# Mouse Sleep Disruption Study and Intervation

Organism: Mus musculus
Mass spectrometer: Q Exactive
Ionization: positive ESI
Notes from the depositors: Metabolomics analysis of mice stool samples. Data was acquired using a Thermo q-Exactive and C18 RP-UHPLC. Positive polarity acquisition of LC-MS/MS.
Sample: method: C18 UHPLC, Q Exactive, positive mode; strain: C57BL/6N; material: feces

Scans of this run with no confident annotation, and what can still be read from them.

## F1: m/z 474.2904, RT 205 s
67.0547 5 C5H7+
70.0654 27 C4H8N+
72.0811 14 C4H10N+
81.0700 14 C6H9+
84.0809 17 C5H10N+
86.0965 37 C5H12N+
93.0699 5 C7H9+
95.0855 12 C7H11+
105.0700 10 C8H9+
107.0854 11 C8H11+
109.0647 4 C7H9O+
109.1011 14 C8H13+
110.0713 4 C5H8N3+
116.0704 9 C5H10NO2+
119.0853 11 C9H11+
120.0806 12
121.0646 4 C8H9O+
121.1011 9 C9H13+
131.0852 8 C10H11+
133.1010 12 C10H13+
135.1166 9 C10H15+
145.1011 8 C11H13+
147.1160 11 C11H15+
149.0964 4 C10H13O+
157.1013 4 C12H13+
159.1171 12 C12H15+
161.1323 12 C12H17+
162.1126 5 C7H16NO3+
173.1324 10 C13H17+
185.1318 6 C14H17+
187.1486 4 C14H19+
189.1277 5 C13H17O+
199.1480 4 C15H19+
429.2714 26 C23H38N2NaO4+ (loss of CH3NO)
447.3461 5
474.2935 100 precursor
Interpretation: Tentative composition C24H41N3NaO5+. This ion alone may not settle the call.

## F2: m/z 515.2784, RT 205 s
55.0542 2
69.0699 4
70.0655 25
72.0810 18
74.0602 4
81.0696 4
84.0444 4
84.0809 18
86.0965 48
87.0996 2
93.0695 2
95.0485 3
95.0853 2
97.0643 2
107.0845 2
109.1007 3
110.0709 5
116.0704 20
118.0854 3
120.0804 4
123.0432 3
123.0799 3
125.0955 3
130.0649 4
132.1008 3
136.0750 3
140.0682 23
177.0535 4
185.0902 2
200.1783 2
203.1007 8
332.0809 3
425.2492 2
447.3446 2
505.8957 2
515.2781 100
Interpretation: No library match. Formula: undetermined. By mass alone: 130.0649 C9H8N+, 118.0854 C5H12NO2+, 116.0704 C5H10NO2+, 110.0709 C5H8N3+, 109.1007 C8H13+, 86.0965 C5H12N+, 84.0809 C5H10N+, 84.0444 C4H6NO+, 81.0696 C6H9+, 74.0602 C3H8NO+, 72.0810 C4H10N+, 70.0655 C4H8N+, 69.0699 C5H9+. Often a marker: 86.0965 (leucine or isoleucine immonium), 84.0809 (lysine or pipecolate immonium), 70.0655 (proline immonium); isomers are possible.

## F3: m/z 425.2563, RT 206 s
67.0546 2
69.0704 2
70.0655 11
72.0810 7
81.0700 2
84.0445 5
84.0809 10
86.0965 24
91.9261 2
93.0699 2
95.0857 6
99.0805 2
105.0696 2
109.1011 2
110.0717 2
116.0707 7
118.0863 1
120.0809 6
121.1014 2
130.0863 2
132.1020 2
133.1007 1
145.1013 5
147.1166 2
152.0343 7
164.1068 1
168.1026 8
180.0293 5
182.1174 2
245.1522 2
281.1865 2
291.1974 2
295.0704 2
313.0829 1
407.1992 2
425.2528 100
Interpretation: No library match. Formula: undetermined. By mass alone: 168.1026 C9H14NO2+, 147.1166 C11H15+, 145.1013 C11H13+, 133.1007 C10H13+, 132.1020 C6H14NO2+, 121.1014 C9H13+, 118.0863 C5H12NO2+, 116.0707 C5H10NO2+, 109.1011 C8H13+, 105.0696 C8H9+, 95.0857 C7H11+, 93.0699 C7H9+, 86.0965 C5H12N+, 84.0809 C5H10N+, 84.0445 C4H6NO+, 81.0700 C6H9+, 72.0810 C4H10N+, 70.0655 C4H8N+, 69.0704 C5H9+, 67.0546 C5H7+. Often a marker: 86.0965 (leucine or isoleucine immonium), 84.0809 (lysine or pipecolate immonium), 84.0445 (glutamate or glutamine fragment); isomers are possible.

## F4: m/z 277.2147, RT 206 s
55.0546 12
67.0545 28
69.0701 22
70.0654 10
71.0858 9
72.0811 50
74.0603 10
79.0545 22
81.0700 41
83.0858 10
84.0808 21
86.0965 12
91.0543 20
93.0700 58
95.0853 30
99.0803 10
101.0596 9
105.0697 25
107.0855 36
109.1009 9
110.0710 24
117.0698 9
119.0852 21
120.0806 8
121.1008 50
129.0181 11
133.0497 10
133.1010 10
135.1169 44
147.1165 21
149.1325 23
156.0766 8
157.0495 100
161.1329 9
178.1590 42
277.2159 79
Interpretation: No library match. Formula: undetermined. By mass alone: 161.1329 C12H17+, 149.1325 C11H17+, 147.1165 C11H15+, 135.1169 C10H15+, 133.1010 C10H13+, 121.1008 C9H13+, 119.0852 C9H11+, 117.0698 C9H9+, 109.1009 C8H13+, 107.0855 C8H11+, 105.0697 C8H9+, 95.0853 C7H11+, 93.0700 C7H9+, 91.0543 C7H7+, 86.0965 C5H12N+, 84.0808 C5H10N+, 83.0858 C6H11+, 81.0700 C6H9+, 79.0545 C6H7+, 74.0603 C3H8NO+, 72.0811 C4H10N+, 71.0858 C5H11+, 70.0654 C4H8N+, 69.0701 C5H9+, 67.0545 C5H7+, 55.0546 C4H7+. Often a marker: 91.0543 (benzyl or tropylium), 84.0808 (lysine or pipecolate immonium); isomers are possible.

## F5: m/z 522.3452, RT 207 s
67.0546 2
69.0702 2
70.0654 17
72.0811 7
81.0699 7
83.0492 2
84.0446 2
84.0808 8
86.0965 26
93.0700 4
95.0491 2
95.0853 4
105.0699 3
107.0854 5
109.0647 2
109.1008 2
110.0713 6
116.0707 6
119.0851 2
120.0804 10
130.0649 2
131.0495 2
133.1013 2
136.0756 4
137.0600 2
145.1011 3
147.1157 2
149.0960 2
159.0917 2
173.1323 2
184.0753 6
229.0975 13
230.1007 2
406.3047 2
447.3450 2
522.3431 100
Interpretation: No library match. Formula: undetermined. By mass alone: 173.1323 C13H17+, 159.0917 C10H11N2+, 145.1011 C11H13+, 133.1013 C10H13+, 130.0649 C9H8N+, 119.0851 C9H11+, 116.0707 C5H10NO2+, 109.1008 C8H13+, 107.0854 C8H11+, 105.0699 C8H9+, 95.0853 C7H11+, 93.0700 C7H9+, 86.0965 C5H12N+, 84.0808 C5H10N+, 84.0446 C4H6NO+, 81.0699 C6H9+, 72.0811 C4H10N+, 70.0654 C4H8N+, 69.0702 C5H9+, 67.0546 C5H7+. Often a marker: 84.0808 (lysine or pipecolate immonium), 70.0654 (proline immonium); isomers are possible.

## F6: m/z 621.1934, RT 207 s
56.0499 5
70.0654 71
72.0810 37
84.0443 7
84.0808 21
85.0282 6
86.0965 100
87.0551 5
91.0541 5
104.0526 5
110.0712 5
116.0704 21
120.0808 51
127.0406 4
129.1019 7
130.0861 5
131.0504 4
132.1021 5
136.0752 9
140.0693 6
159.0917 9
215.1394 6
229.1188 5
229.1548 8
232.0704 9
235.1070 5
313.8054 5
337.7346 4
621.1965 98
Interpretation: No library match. Formula: undetermined. By mass alone: 159.0917 C10H11N2+, 116.0704 C5H10NO2+, 87.0551 C3H7N2O+, 86.0965 C5H12N+, 85.0282 C4H5O2+, 84.0808 C5H10N+, 84.0443 C4H6NO+, 72.0810 C4H10N+, 70.0654 C4H8N+. Often a marker: 86.0965 (leucine or isoleucine immonium), 84.0808 (lysine or pipecolate immonium), 70.0654 (proline immonium); isomers are possible.

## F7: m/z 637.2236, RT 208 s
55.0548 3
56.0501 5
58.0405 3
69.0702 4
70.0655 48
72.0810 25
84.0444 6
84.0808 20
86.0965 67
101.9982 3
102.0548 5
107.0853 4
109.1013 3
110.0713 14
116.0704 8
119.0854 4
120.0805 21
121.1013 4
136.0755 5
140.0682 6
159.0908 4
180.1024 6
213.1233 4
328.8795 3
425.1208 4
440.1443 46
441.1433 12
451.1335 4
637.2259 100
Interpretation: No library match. Formula: undetermined. By mass alone: 159.0908 C10H11N2+, 121.1013 C9H13+, 119.0854 C9H11+, 116.0704 C5H10NO2+, 109.1013 C8H13+, 107.0853 C8H11+, 102.0548 C4H8NO2+, 86.0965 C5H12N+, 84.0808 C5H10N+, 84.0444 C4H6NO+, 72.0810 C4H10N+, 70.0655 C4H8N+, 69.0702 C5H9+, 56.0501 C3H6N+. Often a marker: 86.0965 (leucine or isoleucine immonium), 84.0808 (lysine or pipecolate immonium), 70.0655 (proline immonium); isomers are possible.

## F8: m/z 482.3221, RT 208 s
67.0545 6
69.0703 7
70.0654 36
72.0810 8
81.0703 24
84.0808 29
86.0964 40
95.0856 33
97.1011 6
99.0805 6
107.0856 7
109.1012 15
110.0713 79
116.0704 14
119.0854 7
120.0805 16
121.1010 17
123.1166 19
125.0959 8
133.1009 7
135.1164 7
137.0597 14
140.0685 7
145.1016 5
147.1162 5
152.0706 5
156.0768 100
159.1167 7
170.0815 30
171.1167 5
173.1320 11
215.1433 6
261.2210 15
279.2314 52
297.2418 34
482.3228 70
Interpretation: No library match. Tentative formulas, best first: C25H44N3O6+ 0.45. By mass alone: 173.1320 C13H17+, 171.1167 C13H15+, 170.0815 C8H12NO3+, 159.1167 C12H15+, 147.1162 C11H15+, 145.1016 C11H13+, 135.1164 C10H15+, 133.1009 C10H13+, 123.1166 C9H15+, 121.1010 C9H13+, 119.0854 C9H11+, 116.0704 C5H10NO2+, 109.1012 C8H13+, 107.0856 C8H11+, 97.1011 C7H13+, 95.0856 C7H11+, 86.0964 C5H12N+, 84.0808 C5H10N+, 81.0703 C6H9+, 72.0810 C4H10N+, 70.0654 C4H8N+, 69.0703 C5H9+, 67.0545 C5H7+. Often a marker: 86.0964 (leucine or isoleucine immonium), 84.0808 (lysine or pipecolate immonium), 70.0654 (proline immonium); isomers are possible.
